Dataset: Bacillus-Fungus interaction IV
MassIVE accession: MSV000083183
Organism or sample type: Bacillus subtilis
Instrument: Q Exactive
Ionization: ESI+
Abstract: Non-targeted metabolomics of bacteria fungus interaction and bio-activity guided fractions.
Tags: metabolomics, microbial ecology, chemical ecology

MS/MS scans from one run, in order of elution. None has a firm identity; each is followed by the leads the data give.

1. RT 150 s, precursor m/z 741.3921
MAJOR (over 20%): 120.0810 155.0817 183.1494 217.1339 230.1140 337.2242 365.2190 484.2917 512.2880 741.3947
Tentative composition C36H53N8O9+.
Ranked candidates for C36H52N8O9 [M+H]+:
  CCC(C)C(NC(=O)C1CCCN1C(=O)CNC(=O)C1CCCN1C(=O)C(N)Cc1ccccc1)C(=O)N1CCCC1C(=O)NC(CC(N)=O)C(=O)O 0.30
  not listed 0.70
Annotated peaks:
  120.0810 C8H10N+
  155.0817 C7H11N2O2+
  183.1494 C10H19N2O+
  217.1339 C13H17N2O+
  741.3947 precursor

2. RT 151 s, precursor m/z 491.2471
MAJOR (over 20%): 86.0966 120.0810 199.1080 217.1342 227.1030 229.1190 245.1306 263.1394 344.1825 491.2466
Small ions: 120.0810 C8H10N+, 86.0966 C5H12N+. Often a marker: 120.0810 (phenylalanine immonium), 86.0966 (leucine or isoleucine immonium); isomers are possible.

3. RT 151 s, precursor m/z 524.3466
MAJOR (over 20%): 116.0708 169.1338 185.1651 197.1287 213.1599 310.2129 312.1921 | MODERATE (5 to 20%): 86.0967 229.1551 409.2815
Tentatively CC(C)CC(NC(=O)C(N)C(C)C)C(=O)N1CCCC1C(=O)NC(C(=O)N1CCCC1C(=O)O)C(C)C or a related isomer (C26H45N5O6, [M+H]+). Class: Polypeptides.
Ranked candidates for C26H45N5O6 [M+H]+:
  CC(C)CC(NC(=O)C(N)C(C)C)C(=O)N1CCCC1C(=O)NC(C(=O)N1CCCC1C(=O)O)C(C)C 0.58
  CCC(C)C(NC(=O)C(N)C(C)C)C(=O)N1CCCC1C(=O)NC(C(=O)N1CCCC1C(=O)O)C(C)C (in silico) 0.03
  not listed 0.39
Annotated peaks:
  86.0967 C5H12N+
  116.0708 C5H10NO2+
  169.1338 C9H17N2O+
  185.1651 C10H21N2O+
  197.1287 C10H17N2O2+
  213.1599 C11H21N2O2+
  229.1551 C11H21N2O3+
  310.2129 C16H28N3O3+
  312.1921 C15H26N3O4+
  409.2815 C21H37N4O4+

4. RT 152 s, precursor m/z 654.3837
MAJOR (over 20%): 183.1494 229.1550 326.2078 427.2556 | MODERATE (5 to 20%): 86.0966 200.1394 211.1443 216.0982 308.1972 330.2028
Tentatively CCC(C)C(NC(=O)C(N)CC(N)=O)C(=O)N1CCCC1C(=O)N1CCCC1C(=O)NC(CC(C)C)C(=O)NC(C(=O)O)C(C)O or a related isomer (C30H51N7O9, [M+H]+). Class: Polypeptides.
Ranked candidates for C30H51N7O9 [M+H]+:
  CCC(C)C(NC(=O)C(N)CC(N)=O)C(=O)N1CCCC1C(=O)N1CCCC1C(=O)NC(CC(C)C)C(=O)NC(C(=O)O)C(C)O 0.17
  CC(C)CC(NC(=O)C1CCCN1C(=O)C1CCCN1C(=O)C(CC(C)C)NC(=O)C(N)CC(N)=O)C(=O)NC(C(=O)O)C(C)O 0.06
  not listed 0.77
Annotated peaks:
  86.0966 C5H12N+
  183.1494 C10H19N2O+
  200.1394 C9H18N3O2+
  211.1443 C11H19N2O2+
  216.0982 C8H14N3O4+
  229.1550 C11H21N2O3+
  308.1972 C16H26N3O3+
  427.2556 C20H35N4O6+

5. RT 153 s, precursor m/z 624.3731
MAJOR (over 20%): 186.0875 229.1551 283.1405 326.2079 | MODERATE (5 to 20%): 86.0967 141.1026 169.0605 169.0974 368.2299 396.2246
Small ions: 169.0605 C7H9N2O3+, 141.1026 C7H13N2O+, 86.0967 C5H12N+.

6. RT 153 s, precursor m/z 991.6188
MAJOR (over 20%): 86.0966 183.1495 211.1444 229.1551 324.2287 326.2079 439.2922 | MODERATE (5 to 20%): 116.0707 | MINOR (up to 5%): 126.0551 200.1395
Tentative composition C48H83N10O12+. Another ion of the same compound would help confirm this.
Annotated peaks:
  86.0966 C5H12N+
  116.0707 C5H10NO2+
  183.1495 C10H19N2O+
  200.1395 C9H18N3O2+
  211.1444 C11H19N2O2+
  229.1551 C11H21N2O3+
  324.2287 C17H30N3O3+

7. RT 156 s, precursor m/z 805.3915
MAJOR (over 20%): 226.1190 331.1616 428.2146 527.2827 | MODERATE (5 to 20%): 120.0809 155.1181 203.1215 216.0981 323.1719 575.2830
Likely formula C37H56N8O10S ([M+H]+, ion C37H57N8O10S+).
Annotated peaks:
  120.0809 C8H10N+
  155.1181 C8H15N2O+
  203.1215 C9H19N2OS+
  216.0981 C8H14N3O4+
  226.1190 C10H16N3O3+

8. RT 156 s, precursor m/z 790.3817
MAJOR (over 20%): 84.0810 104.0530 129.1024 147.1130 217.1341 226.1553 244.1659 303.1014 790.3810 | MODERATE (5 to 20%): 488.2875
Small ions: 147.1130 C6H15N2O2+, 84.0810 C5H10N+. Often a marker: 84.0810 (lysine or pipecolate immonium); isomers are possible.

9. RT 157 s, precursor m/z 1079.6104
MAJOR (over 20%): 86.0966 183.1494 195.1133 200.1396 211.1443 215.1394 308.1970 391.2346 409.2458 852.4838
Tentatively CCC(C)C(NC(=O)C(N)CC(N)=O)C(=O)N1CCCC1C(=O)N1CCCC1C(=O)NC(CC(C)C)C(=O)NC(C(=O)NC(CCC(N)=O)C(=O)NC(C(=O)N1CCCC1C(=O)NC(C(=O)O)C(C)C)C(C)O)C(C)O or a related isomer (C49H82N12O15, [M+H]+).
Ranked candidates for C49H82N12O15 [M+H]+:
  CCC(C)C(NC(=O)C(N)CC(N)=O)C(=O)N1CCCC1C(=O)N1CCCC1C(=O)NC(CC(C)C)C(=O)NC(C(=O)NC(CCC(N)=O)C(=O)NC(C(=O)N1CCCC1C(=O)NC(C(=O)O)C(C)C)C(C)O)C(C)O 0.29
  not listed 0.71
Annotated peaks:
  86.0966 C5H12N+
  183.1494 C10H19N2O+
  195.1133 C10H15N2O2+
  200.1396 C9H18N3O2+
  211.1443 C11H19N2O2+
  215.1394 C10H19N2O3+
  308.1970 C16H26N3O3+

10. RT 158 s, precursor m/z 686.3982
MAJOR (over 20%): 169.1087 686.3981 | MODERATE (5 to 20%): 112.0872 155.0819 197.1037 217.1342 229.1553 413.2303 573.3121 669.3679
Tentatively CCC(C)C(NC(=O)C1CCCN1C(=O)C(Cc1ccccc1)NC(=O)C1CCCN1C(=O)CNC(=O)C(N)CCCNC(=N)N)C(=O)O or a related isomer (C33H51N9O7, [M+H]+). Class: Polypeptides.
Ranked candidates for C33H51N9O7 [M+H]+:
  CCC(C)C(NC(=O)C1CCCN1C(=O)C(Cc1ccccc1)NC(=O)C1CCCN1C(=O)CNC(=O)C(N)CCCNC(=N)N)C(=O)O 0.39
  not listed 0.61
Annotated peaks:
  112.0872 C5H10N3+
  155.0819 C7H11N2O2+
  169.1087 C7H13N4O+
  197.1037 C8H13N4O2+
  217.1342 C13H17N2O+
  229.1553 C11H21N2O3+
  573.3121 C27H41N8O6+
  686.3981 precursor

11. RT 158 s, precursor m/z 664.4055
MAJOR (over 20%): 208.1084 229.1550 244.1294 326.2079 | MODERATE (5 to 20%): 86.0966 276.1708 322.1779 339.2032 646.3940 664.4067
Likely formula C32H53N7O8 ([M+H]+, ion C32H54N7O8+).
Annotated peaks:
  86.0966 C5H12N+
  208.1084 C10H14N3O2+
  229.1550 C11H21N2O3+
  244.1294 C10H18N3O4+
  276.1708 C15H22N3O2+
  646.3940 C32H52N7O7+
  664.4067 precursor

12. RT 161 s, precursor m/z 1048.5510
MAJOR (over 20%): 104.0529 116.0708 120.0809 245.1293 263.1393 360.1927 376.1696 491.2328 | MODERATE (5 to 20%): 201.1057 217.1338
Small ions: 120.0809 C8H10N+, 116.0708 C5H10NO2+. Often a marker: 120.0809 (phenylalanine immonium); isomers are possible.

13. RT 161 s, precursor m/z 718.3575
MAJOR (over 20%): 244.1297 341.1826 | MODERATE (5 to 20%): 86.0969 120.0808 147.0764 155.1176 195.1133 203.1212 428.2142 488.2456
Tentatively CSCCC(NC(=O)C(N)C(C)C)C(=O)NC(Cc1ccccc1)C(=O)N1CCCC1C(=O)N1CCCC1C(=O)NC(CCC(N)=O)C(=O)O or a related isomer (C34H51N7O8S, [M+H]+). Class: Polypeptides.
Ranked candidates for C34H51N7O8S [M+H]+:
  CCC(C)C(NC(=O)C(N)CSC)C(=O)NC(Cc1ccccc1)C(=O)N1CCCC1C(=O)N1CCCC1C(=O)NC(CCC(N)=O)C(=O)O (in silico) 0.06
  CSCCC(NC(=O)C(N)C(C)C)C(=O)NC(Cc1ccccc1)C(=O)N1CCCC1C(=O)N1CCCC1C(=O)NC(CCC(N)=O)C(=O)O 0.05
  not listed 0.89
Annotated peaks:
  86.0969 C5H12N+
  120.0808 C8H10N+
  147.0764 C5H11N2O3+
  155.1176 C8H15N2O+
  195.1133 C10H15N2O2+
  203.1212 C9H19N2OS+
  341.1826 C15H25N4O5+

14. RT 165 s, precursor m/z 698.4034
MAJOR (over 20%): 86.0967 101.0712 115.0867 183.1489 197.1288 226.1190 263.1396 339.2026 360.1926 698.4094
Small ions: 115.0867 C5H11N2O+, 101.0712 C4H9N2O+, 86.0967 C5H12N+. Often a marker: 86.0967 (leucine or isoleucine immonium); isomers are possible.

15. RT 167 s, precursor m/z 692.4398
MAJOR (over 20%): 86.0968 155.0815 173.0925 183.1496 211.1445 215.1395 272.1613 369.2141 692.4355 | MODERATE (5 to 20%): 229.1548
Small ions: 173.0925 C7H13N2O3+, 86.0968 C5H12N+. Often a marker: 86.0968 (leucine or isoleucine immonium); isomers are possible.
